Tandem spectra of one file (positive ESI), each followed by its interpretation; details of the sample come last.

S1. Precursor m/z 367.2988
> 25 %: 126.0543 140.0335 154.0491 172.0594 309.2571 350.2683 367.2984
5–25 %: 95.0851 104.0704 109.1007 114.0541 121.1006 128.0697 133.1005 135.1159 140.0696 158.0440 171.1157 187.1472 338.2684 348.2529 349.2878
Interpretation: Ion formula C26H39O+; adduct and structure open. This ion alone may not settle the call. RT 869 s.

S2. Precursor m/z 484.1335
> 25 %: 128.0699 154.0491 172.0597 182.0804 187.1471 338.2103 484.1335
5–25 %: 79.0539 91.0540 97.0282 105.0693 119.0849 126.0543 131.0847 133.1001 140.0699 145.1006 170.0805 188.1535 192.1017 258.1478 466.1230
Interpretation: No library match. Formula candidates: C23H22N3O9+, score 0.29. Precursor loses H2O to 466.1230. By mass alone: 145.1006 C11H13+, 131.0847 C10H11+, 119.0849 C9H11+, 105.0693 C8H9+, 91.0540 C7H7+, 79.0539 C6H7+. Commonly read as 91.0540 (benzyl or tropylium), though other structures fit. RT 870 s.

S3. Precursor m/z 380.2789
> 25 %: 154.0489 [C7H8NO3+] 172.0596 [C7H10NO4+] 380.2782 [precursor]
5–25 %: 126.0544 [C6H8NO2+] 128.0698 [C6H10NO2+] 140.0700 [C7H10NO2+] 170.0806 [C8H12NO3+] 182.0804 [C9H12NO3+] 362.2680 [C22H36NO3+ (loss of H2O)]
≤ 5 %: 95.0851 [C7H11+] 97.0279 [C5H5O2+] 155.0522 344.2574 [C22H34NO2+ (loss of 2 H2O)] 363.2714
Interpretation: Ion C22H38NO4+, likely [M+H]+ of C22H37NO4; structure open. Estimated probability 0.88. RT 871 s.

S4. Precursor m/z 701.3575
> 25 %: 189.0301 [C7H10O4P+] 241.0614 [C11H14O4P+] 245.0925 [C11H18O4P+] 401.2076 [C20H34O6P+] 701.3569 [precursor]
5–25 %: 83.0489 [C5H7O+] 101.0593 [C5H9O2+] 184.0724 [C9H12O4+•] 242.0649 246.0961 402.2115
≤ 5 %: 190.0341 301.1554 [C15H26O4P+] 310.2372
Interpretation: Tentative composition C35H59O10P2+. Estimated probability 0.75. RT 872 s.

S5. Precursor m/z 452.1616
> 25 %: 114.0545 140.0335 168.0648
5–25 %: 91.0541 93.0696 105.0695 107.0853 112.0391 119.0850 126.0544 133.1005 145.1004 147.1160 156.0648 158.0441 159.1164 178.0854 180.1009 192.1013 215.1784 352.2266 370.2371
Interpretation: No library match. Formula candidates: C25H27NO5P+, score 0.33. By mass alone: 159.1164 C12H15+, 147.1160 C11H15+, 145.1004 C11H13+, 140.0335 C6H6NO3+, 133.1005 C10H13+, 119.0850 C9H11+, 114.0545 C5H8NO2+, 112.0391 C5H6NO2+, 107.0853 C8H11+, 105.0695 C8H9+, 93.0696 C7H9+, 91.0541 C7H7+. Commonly read as 91.0541 (benzyl or tropylium), though other structures fit. RT 878 s.

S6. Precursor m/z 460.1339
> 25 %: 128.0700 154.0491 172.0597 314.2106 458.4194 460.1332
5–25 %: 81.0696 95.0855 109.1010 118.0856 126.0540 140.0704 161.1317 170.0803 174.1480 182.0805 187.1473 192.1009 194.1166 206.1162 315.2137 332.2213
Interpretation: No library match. No confident formula. By mass alone: 161.1317 C12H17+, 118.0856 C5H12NO2+, 109.1010 C8H13+, 95.0855 C7H11+, 81.0696 C6H9+. RT 878 s.

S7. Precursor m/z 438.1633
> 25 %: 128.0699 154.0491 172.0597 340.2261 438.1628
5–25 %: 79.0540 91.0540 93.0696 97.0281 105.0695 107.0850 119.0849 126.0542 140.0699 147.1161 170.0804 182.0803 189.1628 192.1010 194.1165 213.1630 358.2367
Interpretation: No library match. Formula candidates: C22H33BrNO3+, score 0.08. By mass alone: 147.1161 C11H15+, 119.0849 C9H11+, 107.0850 C8H11+, 105.0695 C8H9+, 93.0696 C7H9+, 91.0540 C7H7+, 79.0540 C6H7+. RT 882 s.

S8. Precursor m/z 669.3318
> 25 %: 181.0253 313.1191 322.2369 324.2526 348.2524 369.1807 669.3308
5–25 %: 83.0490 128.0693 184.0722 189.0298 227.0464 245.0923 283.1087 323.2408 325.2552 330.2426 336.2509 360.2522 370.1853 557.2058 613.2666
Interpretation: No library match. No confident formula. RT 883 s.

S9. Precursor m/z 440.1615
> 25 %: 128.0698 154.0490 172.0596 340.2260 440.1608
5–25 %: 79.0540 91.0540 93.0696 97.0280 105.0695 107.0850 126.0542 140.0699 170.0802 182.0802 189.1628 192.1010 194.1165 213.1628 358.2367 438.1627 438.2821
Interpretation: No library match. No confident formula. By mass alone: 107.0850 C8H11+, 105.0695 C8H9+, 93.0696 C7H9+, 91.0540 C7H7+, 79.0540 C6H7+. RT 884 s.

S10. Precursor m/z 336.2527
> 25 %: 114.0543 [C5H8NO2+] 140.0334 [C6H6NO3+] 154.0490 [C7H8NO3+] 318.2415 [C20H32NO2+ (loss of H2O)] 336.2532 [precursor]
5–25 %: 112.0388 [C5H6NO2+] 126.0543 [C6H8NO2+] 128.0699 [C6H10NO2+] 140.0699 [C7H10NO2+] 141.0367 152.0698 [C8H10NO2+] 156.0645 [C7H10NO3+] 158.0439 168.0646 [C8H10NO3+] 172.0596 182.0803 [C9H12NO3+] 319.2451
≤ 5 %: 83.0127 [C4H3O2+]
Interpretation: Ion C20H34NO3+, likely [M+H]+ of C20H33NO3; structure open. Estimated probability 0.85. RT 887 s.

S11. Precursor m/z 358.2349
> 25 %: 104.0700 [C4H10NO2+] 358.2343 [precursor]
≤ 5 %: 81.0697 [C6H9+] 95.0855 [C7H11+] 105.0717 128.0697 [C6H10NO2+] 154.0489 [C7H8NO3+] 170.0808 [C8H12NO3+] 172.0596 182.0809 [C9H12NO3+] 342.2426 356.3156
Interpretation: Ion C20H33NNaO3+, likely [M+Na]+ of C20H33NO3; structure open. This ion alone may not settle the call. Estimated probability 0.78. RT 889 s.

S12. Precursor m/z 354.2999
> 25 %: 104.0701 [C4H10NO2+] 130.0858 [C6H12NO2+] 354.2991 [precursor]
5–25 %: 70.0653 [C4H8N+] 118.0858 [C5H12NO2+] 128.0702 [C6H10NO2+] 140.0333 154.0495 172.0598 336.2521 352.2489 352.2833
≤ 5 %: 126.0548 [C6H8NO2+]
Interpretation: A weak lead: FA 18:1 amide of alanine, C21H39NO3, [M+H]+. Estimated probability 0.55. RT 889 s.

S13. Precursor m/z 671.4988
> 25 %: 336.2527 [C20H34NO3+] 337.2556
5–25 %: 128.0699 [C6H10NO2+] 154.0490 [C7H8NO3+] 318.2418 [C20H32NO2+]
≤ 5 %: 172.0596 [C7H10NO4+]
Interpretation: Tentative composition C40H67N2O6+. Estimated probability 0.87. RT 890 s.

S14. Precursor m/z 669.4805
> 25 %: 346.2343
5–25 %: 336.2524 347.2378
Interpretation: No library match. Formula candidates: C33H70N2O9P+, score 0.15; C40H65N2O6+, score 0.09. RT 897 s.

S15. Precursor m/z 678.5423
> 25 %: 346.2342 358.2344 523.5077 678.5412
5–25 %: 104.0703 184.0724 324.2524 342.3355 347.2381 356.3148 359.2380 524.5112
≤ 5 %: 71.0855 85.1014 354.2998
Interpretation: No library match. Formula candidates: C37H77NO7P+, score 0.62. Top candidate: [M+H]+ of C37H76NO7P. If C37H77NO7P+: main product ions: 523.5077 C34H67O3+, 358.2344 C15H37NO6P+, 356.3148 C21H42NO3+, 354.2998 C21H40NO3+, 342.3355 C21H44NO2+, 324.2524 C19H34NO3+, 184.0724 C5H15NO4P+, 104.0703 C4H10NO2+, 85.1014 C6H13+, 71.0855 C5H11+. RT 901 s.

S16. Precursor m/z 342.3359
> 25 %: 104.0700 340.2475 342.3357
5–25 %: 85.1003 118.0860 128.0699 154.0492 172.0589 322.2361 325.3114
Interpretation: Ion C21H44NO2+, likely [M+H]+ of C21H43NO2; structure open. RT 904 s.

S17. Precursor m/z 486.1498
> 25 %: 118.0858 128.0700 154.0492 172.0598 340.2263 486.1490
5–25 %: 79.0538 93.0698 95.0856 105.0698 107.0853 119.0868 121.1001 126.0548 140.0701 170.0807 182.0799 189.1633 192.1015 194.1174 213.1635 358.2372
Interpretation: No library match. No confident formula. By mass alone: 118.0858 C5H12NO2+, 107.0853 C8H11+, 105.0698 C8H9+, 95.0856 C7H11+, 93.0698 C7H9+, 79.0538 C6H7+. RT 906 s.

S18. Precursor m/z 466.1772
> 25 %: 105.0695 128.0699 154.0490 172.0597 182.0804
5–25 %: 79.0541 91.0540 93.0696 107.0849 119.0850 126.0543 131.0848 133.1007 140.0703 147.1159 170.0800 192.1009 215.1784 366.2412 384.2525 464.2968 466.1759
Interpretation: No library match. Formula candidates: C28H24N3O4+, score 0.08. By mass alone: 147.1159 C11H15+, 133.1007 C10H13+, 131.0848 C10H11+, 119.0850 C9H11+, 107.0849 C8H11+, 105.0695 C8H9+, 93.0696 C7H9+, 91.0540 C7H7+, 79.0541 C6H7+. Commonly read as 91.0540 (benzyl or tropylium), though other structures fit. RT 911 s.

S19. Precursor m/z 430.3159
> 25 %: 104.0701 [C4H10NO2+] 430.3154 [precursor]
5–25 %: 118.0855 [C5H12NO2+] 342.2995 [C20H40NO3+ (loss of C3H4O3)] 368.3148 [C22H42NO3+ (loss of CH2O3)] 370.2941 [C21H40NO4+ (loss of C2H4O2)] 398.2892 [C22H40NO5+ (loss of CH4O)]
≤ 5 %: 105.0734
Interpretation: Tentative composition C23H44NO6+. Estimated probability 0.75. RT 914 s.

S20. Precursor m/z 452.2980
> 25 %: 452.2971 [precursor]
5–25 %: 126.0522 [C4H9NNaO2+] 450.3183
≤ 5 %: 104.0703 [C4H10NO2+] 118.0853 [C5H12NO2+] 154.0466 [C5H9NNaO3+] 321.2400 [C18H34NaO3+] 392.3151
Interpretation: Tentative composition C23H43NNaO6+. This ion alone may not settle the call. Estimated probability 0.62. RT 914 s.

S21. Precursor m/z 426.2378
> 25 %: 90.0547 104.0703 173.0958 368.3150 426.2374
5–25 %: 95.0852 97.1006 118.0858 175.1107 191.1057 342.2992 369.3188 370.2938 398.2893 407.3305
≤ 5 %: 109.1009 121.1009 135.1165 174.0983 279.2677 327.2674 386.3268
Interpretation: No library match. No confident formula. By mass alone: 121.1009 C9H13+, 118.0858 C5H12NO2+, 109.1009 C8H13+, 104.0703 C4H10NO2+, 97.1006 C7H13+, 95.0852 C7H11+, 90.0547 C3H8NO2+. RT 917 s.

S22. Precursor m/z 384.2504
> 25 %: 104.0699 [C4H10NO2+] 384.2498 [precursor]
5–25 %: 324.2526 368.3156 382.2963
≤ 5 %: 154.0494 [C7H8NO3+] 172.0590
Interpretation: Ion C22H35NNaO3+, likely [M+Na]+ of C22H35NO3; structure open. This ion alone may not settle the call. Estimated probability 0.76. RT 919 s.

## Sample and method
Organism: Melophlus (sponge)
Preparation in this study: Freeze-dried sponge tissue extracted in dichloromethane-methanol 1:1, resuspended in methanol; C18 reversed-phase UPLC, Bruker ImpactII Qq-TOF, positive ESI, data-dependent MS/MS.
Sample metadata: setting: Guam; method: C18 reversed phase, positive ESI, Bruker ImpactII Qq-TOF; extract: dichloromethane-methanol (1:1); material: frozen sponge tissue
Study: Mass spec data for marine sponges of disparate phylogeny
